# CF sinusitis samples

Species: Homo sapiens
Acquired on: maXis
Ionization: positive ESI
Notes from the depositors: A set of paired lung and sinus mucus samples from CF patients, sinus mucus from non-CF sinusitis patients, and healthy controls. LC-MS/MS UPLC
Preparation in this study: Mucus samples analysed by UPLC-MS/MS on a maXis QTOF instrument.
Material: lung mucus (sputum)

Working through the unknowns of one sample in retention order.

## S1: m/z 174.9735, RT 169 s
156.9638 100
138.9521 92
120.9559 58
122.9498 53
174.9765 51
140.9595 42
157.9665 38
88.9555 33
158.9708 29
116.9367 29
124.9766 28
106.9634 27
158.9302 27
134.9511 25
Likely inorganic or metal-containing ion.

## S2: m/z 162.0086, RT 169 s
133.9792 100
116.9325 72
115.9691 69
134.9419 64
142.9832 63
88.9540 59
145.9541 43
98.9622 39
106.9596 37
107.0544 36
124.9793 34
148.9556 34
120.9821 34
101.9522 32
Likely inorganic or metal-containing ion.

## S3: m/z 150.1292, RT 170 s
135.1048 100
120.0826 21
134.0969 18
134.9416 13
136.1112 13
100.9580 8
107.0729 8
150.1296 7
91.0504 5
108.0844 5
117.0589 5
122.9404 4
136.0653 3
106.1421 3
The ion is C10H16N+. A better scan would help confirm this.
Peak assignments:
- m/z 134.0969 C9H12N+ (CH4 lost)
- m/z 135.1048 C9H13N+•
- m/z 150.1296 C10H16N+ precursor

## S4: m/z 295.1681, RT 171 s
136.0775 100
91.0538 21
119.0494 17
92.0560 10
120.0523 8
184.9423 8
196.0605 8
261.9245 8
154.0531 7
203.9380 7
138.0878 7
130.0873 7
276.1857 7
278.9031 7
The ion is C15H23N2O4+. Much of the strong signal is not assigned to this ion.

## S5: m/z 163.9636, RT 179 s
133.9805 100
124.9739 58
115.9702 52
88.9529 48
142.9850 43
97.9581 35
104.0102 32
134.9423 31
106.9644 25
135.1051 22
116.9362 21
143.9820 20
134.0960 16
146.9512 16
Likely inorganic or metal-containing ion.

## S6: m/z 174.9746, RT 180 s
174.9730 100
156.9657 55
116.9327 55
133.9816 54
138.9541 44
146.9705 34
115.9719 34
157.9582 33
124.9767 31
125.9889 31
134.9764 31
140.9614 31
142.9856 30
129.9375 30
Likely inorganic or metal-containing ion.

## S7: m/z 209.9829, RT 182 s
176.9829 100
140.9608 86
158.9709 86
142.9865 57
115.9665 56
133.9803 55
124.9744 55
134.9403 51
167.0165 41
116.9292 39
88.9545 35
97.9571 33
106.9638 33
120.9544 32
Likely inorganic or metal-containing ion.

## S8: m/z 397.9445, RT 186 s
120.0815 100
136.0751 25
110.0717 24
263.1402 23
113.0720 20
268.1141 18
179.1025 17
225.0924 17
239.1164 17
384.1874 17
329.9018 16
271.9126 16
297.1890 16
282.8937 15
No formula scored well. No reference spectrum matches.

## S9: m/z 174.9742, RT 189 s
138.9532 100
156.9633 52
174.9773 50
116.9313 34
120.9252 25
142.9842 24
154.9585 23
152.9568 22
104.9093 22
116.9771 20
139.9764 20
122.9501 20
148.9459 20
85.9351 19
Mass differences fit H2O to 156.9633, 2 H2O to 138.9532. No formula scored well. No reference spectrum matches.

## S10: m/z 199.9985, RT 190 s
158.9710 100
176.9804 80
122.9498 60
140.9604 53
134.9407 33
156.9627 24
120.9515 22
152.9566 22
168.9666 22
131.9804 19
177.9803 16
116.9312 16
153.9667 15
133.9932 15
Likely inorganic or metal-containing ion.

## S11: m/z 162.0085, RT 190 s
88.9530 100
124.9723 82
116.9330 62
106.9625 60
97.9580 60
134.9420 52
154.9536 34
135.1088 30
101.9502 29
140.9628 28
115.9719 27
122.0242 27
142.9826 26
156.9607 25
Likely inorganic or metal-containing ion.

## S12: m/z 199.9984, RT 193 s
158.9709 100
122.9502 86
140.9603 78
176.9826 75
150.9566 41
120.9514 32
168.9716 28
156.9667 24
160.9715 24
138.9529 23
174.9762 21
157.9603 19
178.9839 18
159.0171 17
Likely inorganic or metal-containing ion.

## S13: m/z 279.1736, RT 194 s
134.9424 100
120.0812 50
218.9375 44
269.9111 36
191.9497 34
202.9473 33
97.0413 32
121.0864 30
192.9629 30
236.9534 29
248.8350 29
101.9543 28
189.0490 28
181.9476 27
Tentative composition C15H23N2O3+. A better scan would help confirm this. Much of the strong signal is not assigned to this ion.

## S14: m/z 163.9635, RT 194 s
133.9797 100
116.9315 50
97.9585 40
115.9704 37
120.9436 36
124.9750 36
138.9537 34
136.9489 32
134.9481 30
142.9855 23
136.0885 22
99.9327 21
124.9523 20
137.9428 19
Likely inorganic or metal-containing ion.

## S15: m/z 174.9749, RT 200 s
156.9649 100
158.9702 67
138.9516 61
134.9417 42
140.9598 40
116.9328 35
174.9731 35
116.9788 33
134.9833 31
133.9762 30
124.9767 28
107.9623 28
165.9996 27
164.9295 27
Likely inorganic or metal-containing ion.

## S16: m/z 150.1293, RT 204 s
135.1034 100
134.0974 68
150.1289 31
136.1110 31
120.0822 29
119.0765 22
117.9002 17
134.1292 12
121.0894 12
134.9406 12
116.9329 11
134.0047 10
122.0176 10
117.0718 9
The ion is C10H16N+. A better scan would help confirm this.

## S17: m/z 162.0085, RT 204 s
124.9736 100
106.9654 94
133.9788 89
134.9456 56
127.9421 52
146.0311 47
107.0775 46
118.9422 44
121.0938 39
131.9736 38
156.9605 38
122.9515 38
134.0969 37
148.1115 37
Likely inorganic or metal-containing ion.

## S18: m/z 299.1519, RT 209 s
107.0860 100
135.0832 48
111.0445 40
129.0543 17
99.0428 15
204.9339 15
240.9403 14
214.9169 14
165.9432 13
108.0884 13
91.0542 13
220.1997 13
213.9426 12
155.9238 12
Tentative composition C15H23O6+. A better scan would help confirm this. Much of the strong signal is not assigned to this ion.

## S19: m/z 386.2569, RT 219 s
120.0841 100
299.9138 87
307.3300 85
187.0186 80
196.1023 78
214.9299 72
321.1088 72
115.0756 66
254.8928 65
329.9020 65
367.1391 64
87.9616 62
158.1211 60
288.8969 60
Tentative composition C20H36NO6+. Much of the strong signal is not assigned to this ion.

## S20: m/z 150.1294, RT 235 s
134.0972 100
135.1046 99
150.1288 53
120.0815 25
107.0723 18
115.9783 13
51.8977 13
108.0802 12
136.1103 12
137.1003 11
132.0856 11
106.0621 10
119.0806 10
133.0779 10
Tentative formulas, best first: C10H16N+ 0.23. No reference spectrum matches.

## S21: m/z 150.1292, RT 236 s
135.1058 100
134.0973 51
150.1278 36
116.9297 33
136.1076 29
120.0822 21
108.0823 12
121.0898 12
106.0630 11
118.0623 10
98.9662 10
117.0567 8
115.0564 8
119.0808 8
Mass differences fit C3H6 to 108.0823. No formula scored well. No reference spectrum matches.

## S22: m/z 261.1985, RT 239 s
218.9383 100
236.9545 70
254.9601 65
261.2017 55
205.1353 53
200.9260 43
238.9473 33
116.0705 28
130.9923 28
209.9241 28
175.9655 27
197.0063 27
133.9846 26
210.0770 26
Mass differences fit C4H8 to 205.1353. No formula scored well. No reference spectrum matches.

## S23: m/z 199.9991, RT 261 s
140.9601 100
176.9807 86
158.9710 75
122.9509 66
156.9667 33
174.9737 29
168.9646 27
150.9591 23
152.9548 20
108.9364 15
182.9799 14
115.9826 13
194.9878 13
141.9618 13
Likely inorganic or metal-containing ion.

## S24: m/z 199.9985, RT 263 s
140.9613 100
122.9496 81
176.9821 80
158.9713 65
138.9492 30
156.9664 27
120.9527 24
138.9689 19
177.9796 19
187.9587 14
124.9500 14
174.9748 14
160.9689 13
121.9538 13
Likely inorganic or metal-containing ion.

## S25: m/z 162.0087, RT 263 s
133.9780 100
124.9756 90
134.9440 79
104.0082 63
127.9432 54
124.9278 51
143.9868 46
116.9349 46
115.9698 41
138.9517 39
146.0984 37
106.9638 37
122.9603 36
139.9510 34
Likely inorganic or metal-containing ion.

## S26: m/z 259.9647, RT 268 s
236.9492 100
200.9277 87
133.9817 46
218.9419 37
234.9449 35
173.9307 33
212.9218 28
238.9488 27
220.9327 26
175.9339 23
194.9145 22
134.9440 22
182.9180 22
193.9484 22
Likely inorganic or metal-containing ion.

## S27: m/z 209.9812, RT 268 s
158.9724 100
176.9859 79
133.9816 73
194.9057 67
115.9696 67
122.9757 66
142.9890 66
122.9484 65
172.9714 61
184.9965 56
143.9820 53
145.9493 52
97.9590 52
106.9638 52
Likely inorganic or metal-containing ion.

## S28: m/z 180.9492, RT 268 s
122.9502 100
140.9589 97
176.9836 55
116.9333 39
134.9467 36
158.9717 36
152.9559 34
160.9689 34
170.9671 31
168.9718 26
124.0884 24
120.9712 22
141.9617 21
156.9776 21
Likely inorganic or metal-containing ion.

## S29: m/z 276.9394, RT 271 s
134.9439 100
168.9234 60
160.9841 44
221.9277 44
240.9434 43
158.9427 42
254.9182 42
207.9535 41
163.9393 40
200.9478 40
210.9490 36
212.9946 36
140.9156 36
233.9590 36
Likely inorganic or metal-containing ion.
